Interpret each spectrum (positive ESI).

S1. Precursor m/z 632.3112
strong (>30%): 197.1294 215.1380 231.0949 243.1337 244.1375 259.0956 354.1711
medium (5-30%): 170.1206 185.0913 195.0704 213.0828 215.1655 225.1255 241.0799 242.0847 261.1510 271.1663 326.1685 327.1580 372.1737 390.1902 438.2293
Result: Likely formula C27H45N5O12 ([M+H]+, ion C27H46N5O12+). tR 3.0 min.
Annotated peaks: 390.1902 = C21H28NO6+ | 271.1663 = C13H23N2O4+ | 259.0956 = C15H15O4+ | 243.1337 = C11H19N2O4+ | 231.0949 = C4H15N4O7+ | 225.1255 = C14H15N3+• | 215.1655 = C12H23O3+ | 215.1380 = C10H19N2O3+ | 213.0828 = C4H13N4O6+ | 197.1294 = C10H17N2O2+ | 185.0913 = C8H13N2O3+

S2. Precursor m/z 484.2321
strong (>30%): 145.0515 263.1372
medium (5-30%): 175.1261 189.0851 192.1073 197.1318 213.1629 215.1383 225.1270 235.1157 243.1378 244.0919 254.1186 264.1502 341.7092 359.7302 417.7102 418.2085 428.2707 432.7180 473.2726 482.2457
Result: Best ion formula, uncertain: C27H34NO7+. tR 3.3 min.
Annotated peaks: 264.1502 = C19H20O+• | 254.1186 = C16H16NO2+ | 243.1378 = C16H19O2+ | 225.1270 = C16H17O+ | 213.1629 = C16H21+ | 197.1318 = C15H17+ | 145.0515 = C9H7NO+•

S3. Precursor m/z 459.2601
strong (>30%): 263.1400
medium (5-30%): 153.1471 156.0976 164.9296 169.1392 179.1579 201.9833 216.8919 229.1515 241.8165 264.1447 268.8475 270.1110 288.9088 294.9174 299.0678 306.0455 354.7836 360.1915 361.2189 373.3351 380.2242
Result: Best ion formula, uncertain: C24H35N4O5+. tR 3.3 min.
Annotated peaks: 360.1915 = C19H26N3O4+ loss of C5H9NO | 263.1400 = C14H19N2O3+ loss of C10H16N2O2

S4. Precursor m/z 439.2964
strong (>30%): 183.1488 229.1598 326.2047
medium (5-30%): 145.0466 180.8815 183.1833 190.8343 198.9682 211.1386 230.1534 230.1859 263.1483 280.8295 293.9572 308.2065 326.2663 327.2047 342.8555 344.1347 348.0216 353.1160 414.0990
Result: Best ion formula, uncertain: C27H39N2O3+. tR 3.4 min.

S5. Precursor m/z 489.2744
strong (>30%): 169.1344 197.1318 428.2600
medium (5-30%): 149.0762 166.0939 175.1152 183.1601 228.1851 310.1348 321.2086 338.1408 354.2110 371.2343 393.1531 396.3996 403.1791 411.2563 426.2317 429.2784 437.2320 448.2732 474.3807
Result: Low-mass fragments fit 169.1344 C9H17N2O+. Candidate ion formulas, none certain: C30H37N2O4+ (69% of fragment height). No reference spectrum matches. tR 3.6 min.

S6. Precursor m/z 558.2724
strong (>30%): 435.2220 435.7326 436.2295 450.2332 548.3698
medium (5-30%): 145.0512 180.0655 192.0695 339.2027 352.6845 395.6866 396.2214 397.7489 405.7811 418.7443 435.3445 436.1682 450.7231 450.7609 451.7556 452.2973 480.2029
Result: Losses from the precursor: C6H10O5 to 396.2214. No formula scored well. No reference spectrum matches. tR 3.7 min.

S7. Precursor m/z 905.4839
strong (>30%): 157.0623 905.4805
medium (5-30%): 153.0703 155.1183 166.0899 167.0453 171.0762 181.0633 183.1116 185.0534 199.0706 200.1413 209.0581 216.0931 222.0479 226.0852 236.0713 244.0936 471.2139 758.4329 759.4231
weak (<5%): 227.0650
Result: Losses from the precursor: C6H10O4 to 759.4231. Low-mass fragments fit 155.1183 C8H15N2O+. No formula scored well. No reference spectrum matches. tR 3.9 min.

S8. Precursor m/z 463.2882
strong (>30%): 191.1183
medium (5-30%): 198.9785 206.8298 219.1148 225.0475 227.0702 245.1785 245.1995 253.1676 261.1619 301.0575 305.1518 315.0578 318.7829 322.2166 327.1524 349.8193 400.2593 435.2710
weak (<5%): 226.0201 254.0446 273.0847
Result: Best ion formula, uncertain: C24H39N4O5+. This scan alone may not settle the call. tR 4.3 min.
Annotated peaks: 400.2593 = C23H34N3O3+ loss of CH5NO2 | 322.2166 = C22H28NO+ loss of C2H11N3O4 | 305.1518 = C21H21O2+ loss of C3H18N4O3 | 254.0446 = C14H8NO4+ | 245.1995 = C16H25N2+ | 227.0702 = C14H11O3+ | 191.1183 = C11H15N2O+

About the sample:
Species: Pseudomonas psychrophila
Study design: Pseudomonas psychrophila JB418 was grown on 10% cheese curd agar and extracted with acetonitrile for LC-MS/MS. Individual biological replicates, a pooled replicate, medium controls and solvent blanks were analysed.
Run details: medium: 10% cheese curd agar; strain: JB418; extract: acetonitrile; method: Bruker compact qTOF, 90% methanol
Title: 20200311 Pseudomonas psychrophila sp JB418 MS2
